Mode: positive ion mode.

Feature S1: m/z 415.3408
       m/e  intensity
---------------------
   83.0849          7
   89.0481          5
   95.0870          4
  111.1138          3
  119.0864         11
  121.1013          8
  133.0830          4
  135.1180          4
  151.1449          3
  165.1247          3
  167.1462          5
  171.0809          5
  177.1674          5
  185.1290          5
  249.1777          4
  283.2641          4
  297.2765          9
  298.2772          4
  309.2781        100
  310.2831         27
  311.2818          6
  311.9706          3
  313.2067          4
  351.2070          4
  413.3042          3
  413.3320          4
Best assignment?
Tentatively 2-[2-(2-hydroxyethoxy)ethoxy]ethyl (Z)-octadec-9-enoate, CCCCCCCCC=CCCCCCCCC(=O)OCCOCCOCCO or a related isomer (C24H46O5, [M+H]+). A better scan would help confirm this. (p = 0.55). RT 466 s.
Peak assignments: 83.0849: C6H11+; 121.1013: C9H13+; 297.2765: C19H37O2+; 309.2781: C20H37O2+
Chance of each structure for C24H46O5 [M+H]+: 0.55 2-[2-(2-hydroxyethoxy)ethoxy]ethyl (Z)-octadec-9-enoate, CCCCCCCCC=CCCCCCCCC(=O)OCCOCCOCCO; 0.45 something else

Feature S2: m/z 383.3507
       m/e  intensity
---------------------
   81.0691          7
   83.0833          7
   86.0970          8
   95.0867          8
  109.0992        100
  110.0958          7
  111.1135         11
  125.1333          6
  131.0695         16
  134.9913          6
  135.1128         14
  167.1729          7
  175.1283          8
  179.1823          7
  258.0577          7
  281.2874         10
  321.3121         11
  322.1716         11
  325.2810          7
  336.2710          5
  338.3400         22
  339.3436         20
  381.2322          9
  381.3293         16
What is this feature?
Composition C24H47O3+; not identified further. A better scan would help confirm this. Much of the strong signal is not assigned to this ion. RT 469 s.

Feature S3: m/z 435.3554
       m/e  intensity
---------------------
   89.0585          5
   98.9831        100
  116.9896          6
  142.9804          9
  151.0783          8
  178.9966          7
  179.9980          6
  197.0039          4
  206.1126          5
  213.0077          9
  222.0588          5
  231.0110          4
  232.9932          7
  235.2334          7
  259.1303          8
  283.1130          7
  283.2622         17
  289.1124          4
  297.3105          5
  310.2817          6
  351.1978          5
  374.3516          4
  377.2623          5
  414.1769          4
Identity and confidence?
Tentatively 2-amino-6-(octadecanoylamino)hexanoic acid, CCCCCCCCCCCCCCCCCC(=O)NCCCCC(N)C(=O)O or a related isomer (C24H48N2O3, [M+Na]+). A better scan would help confirm this. (p = 0.59). RT 470 s.
Peak assignments: 283.2622: C18H35O2+
Chance of each structure for C24H48N2O3 [M+Na]+: 0.59 2-amino-6-(octadecanoylamino)hexanoic acid, CCCCCCCCCCCCCCCCCC(=O)NCCCCC(N)C(=O)O; 0.41 something else

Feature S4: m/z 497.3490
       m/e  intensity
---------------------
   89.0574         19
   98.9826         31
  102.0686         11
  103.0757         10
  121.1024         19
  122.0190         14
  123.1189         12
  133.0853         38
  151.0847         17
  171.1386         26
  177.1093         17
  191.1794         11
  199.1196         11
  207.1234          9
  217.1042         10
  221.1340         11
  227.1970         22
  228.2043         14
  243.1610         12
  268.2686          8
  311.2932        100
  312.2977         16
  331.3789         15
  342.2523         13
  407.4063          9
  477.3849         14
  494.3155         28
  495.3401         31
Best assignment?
Fragments with one fitting formula: 171.1386 C10H19O2+, 103.0757 C5H11O2+. RT 472 s.

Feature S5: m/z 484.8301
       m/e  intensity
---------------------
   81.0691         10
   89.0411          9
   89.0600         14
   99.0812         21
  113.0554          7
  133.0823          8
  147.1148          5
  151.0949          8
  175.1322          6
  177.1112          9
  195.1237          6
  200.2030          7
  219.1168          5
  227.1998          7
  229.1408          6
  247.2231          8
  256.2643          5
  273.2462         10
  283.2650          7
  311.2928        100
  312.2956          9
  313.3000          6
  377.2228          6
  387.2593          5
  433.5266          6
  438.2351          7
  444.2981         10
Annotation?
Fragments with one fitting formula: 99.0812 C6H11O+, 89.0600 C4H9O2+, 81.0691 C6H9+. RT 474 s.

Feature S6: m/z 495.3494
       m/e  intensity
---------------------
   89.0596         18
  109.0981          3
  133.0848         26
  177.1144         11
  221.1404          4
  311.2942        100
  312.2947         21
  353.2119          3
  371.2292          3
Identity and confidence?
Tentative composition C32H47O4+. A better scan would help confirm this. (p = 0.59). RT 475 s.
Peak assignments: 311.2942: C20H39O2+

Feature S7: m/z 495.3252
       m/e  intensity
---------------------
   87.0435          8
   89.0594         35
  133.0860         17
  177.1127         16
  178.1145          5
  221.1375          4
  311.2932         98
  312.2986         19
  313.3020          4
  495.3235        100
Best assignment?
Fragments with one fitting formula: 133.0860 C6H13O3+, 89.0594 C4H9O2+, 87.0435 C4H7O2+. Commonly read as 133.0860 (polyethylene glycol unit), 89.0594 (polyethylene glycol unit), though other structures fit. RT 475 s.

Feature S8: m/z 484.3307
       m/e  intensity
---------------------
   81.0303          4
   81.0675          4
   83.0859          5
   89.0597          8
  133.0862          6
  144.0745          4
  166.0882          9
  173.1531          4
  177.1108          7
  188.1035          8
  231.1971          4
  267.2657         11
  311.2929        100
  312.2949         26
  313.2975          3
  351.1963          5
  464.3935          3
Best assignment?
Fragments with one fitting formula: 133.0862 C6H13O3+, 89.0597 C4H9O2+. RT 476 s.

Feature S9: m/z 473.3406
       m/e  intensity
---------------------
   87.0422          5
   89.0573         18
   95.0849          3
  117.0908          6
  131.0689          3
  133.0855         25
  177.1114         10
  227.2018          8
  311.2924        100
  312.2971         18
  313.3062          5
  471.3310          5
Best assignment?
Tentatively Phylloquinone, CC(=CCC1=C(C)C(=O)c2ccccc2C1=O)CCCC(C)CCCC(C)CCCC(C)C or a related isomer (C31H46O2, [M+Na]+). A better scan would help confirm this. (p = 0.51). RT 476 s.
Peak assignments: 117.0908: C6H13O2+; 311.2924: C20H39O2+
Chance of each structure for C31H46O2 [M+Na]+: 0.51 Phylloquinone, CC(=CCC1=C(C)C(=O)c2ccccc2C1=O)CCCC(C)CCCC(C)CCCC(C)C; 0.49 something else

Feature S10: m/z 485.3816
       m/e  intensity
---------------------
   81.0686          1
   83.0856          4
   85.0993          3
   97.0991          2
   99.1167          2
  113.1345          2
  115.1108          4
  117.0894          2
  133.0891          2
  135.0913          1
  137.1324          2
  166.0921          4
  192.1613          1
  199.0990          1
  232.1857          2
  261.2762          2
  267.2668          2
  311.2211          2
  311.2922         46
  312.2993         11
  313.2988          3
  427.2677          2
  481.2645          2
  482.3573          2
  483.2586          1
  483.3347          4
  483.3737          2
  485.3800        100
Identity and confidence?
Tentative composition C28H53O6+. A better scan would help confirm this. (p = 0.79). RT 477 s.
Peak assignments: 83.0856: C6H11+; 115.1108: C7H15O+; 311.2211: C18H31O4+; 311.2922: C20H39O2+

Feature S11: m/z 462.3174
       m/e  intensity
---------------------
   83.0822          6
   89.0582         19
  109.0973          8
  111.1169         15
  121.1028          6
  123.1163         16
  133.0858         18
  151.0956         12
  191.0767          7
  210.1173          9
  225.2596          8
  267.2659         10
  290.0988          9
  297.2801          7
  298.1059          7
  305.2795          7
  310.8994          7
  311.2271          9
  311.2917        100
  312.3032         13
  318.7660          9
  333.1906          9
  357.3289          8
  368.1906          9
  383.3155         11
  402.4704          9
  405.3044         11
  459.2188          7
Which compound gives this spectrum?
Fragments with one fitting formula: 123.1163 C9H15+, 111.1169 C8H15+. RT 477 s.

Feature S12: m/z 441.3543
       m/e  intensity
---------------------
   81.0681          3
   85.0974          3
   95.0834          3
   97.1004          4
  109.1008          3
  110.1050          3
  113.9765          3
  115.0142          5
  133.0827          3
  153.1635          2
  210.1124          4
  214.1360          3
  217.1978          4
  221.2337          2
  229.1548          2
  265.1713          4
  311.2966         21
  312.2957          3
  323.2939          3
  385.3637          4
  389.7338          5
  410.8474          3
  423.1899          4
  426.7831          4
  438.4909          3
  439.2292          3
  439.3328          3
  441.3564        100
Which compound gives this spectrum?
Tentative composition C26H49O5+. A better scan would help confirm this. RT 478 s.

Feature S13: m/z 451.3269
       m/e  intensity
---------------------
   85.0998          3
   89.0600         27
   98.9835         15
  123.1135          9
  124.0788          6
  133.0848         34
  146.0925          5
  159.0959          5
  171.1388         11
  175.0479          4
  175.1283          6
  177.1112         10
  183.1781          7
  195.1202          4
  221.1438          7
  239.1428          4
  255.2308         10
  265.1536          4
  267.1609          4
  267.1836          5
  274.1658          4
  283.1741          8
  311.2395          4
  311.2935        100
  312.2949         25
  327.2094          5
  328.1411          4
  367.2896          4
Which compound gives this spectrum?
Ranked ion formulas (unconfirmed): C23H47O8+ 0.35. Fragments with one fitting formula: 89.0600 C4H9O2+. Commonly read as 89.0600 (polyethylene glycol unit), though other structures fit. RT 478 s.

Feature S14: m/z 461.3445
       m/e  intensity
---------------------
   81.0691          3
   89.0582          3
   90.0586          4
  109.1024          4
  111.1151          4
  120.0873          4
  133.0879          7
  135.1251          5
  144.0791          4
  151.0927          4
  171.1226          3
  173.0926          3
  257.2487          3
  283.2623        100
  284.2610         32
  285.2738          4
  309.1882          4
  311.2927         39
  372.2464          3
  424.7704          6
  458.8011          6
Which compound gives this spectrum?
Tentative composition C25H49O7+. A better scan would help confirm this. (p = 0.76). RT 480 s.
Peak assignments: 283.2623: C18H35O2+; 311.2927: C20H39O2+
Chance of each structure for C25H48O7 [M+H]+: 0.09 CCCCCCCCCCCCCCCC(=O)OCCOCCOCCOCCC(=O)O; 0.07 CCCCCCCCCCCCCCCC(=O)OCCOCCOCCOCC(=O)OC; 0.84 something else

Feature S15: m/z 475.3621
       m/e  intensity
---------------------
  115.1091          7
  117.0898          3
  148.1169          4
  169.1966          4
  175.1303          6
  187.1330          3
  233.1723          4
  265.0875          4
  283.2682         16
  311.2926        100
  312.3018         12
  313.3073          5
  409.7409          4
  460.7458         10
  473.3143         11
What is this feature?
Tentative composition C26H51O7+. A better scan would help confirm this. (p = 0.89). RT 481 s.
Peak assignments: 311.2926: C20H39O2+

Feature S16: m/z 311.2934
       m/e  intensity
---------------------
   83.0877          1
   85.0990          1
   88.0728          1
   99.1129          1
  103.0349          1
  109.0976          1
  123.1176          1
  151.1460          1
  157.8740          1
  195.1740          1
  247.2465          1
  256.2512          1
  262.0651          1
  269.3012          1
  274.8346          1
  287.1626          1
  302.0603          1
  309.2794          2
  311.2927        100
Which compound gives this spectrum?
Ion C20H39O2+, likely [M+H]+ of C20H38O2; structure open. RT 482 s.

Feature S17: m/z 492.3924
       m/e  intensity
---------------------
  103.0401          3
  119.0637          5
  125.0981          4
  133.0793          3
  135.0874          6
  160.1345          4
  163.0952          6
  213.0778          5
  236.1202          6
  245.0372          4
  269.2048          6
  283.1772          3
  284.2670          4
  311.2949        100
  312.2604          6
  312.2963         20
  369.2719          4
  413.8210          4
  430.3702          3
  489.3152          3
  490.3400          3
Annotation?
Tentative composition C26H54NO7+. Another ion of the same compound would help confirm this. (p = 0.52). RT 483 s.
Peak assignments: 163.0952: C7H15O4+; 311.2949: C20H39O2+

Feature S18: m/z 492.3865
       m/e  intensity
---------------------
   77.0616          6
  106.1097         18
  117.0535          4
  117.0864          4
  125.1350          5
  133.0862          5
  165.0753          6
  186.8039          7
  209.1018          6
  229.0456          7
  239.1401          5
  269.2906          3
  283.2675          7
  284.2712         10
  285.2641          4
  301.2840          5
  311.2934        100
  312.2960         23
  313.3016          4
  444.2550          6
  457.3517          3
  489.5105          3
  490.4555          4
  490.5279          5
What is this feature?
Tentative composition C26H54NO7+. Another ion of the same compound would help confirm this. (p = 0.53). RT 484 s.
Peak assignments: 165.0753: C6H13O5+; 209.1018: C8H17O6+; 311.2934: C20H39O2+

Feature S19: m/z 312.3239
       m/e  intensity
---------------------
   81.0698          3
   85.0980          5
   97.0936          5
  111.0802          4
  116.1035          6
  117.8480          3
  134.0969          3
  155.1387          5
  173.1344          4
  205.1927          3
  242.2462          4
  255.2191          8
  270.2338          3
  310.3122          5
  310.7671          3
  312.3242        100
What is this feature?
Tentative composition C20H42NO+. A better scan would help confirm this. RT 487 s.

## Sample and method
Organism: Homo sapiens
Mass spectrometer: maXis impact HD
This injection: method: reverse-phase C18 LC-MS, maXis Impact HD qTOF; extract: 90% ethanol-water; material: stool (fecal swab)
Dataset: American Gut Phase 1 - Metabolomics
Tags: human, stool, fecal, metabolome
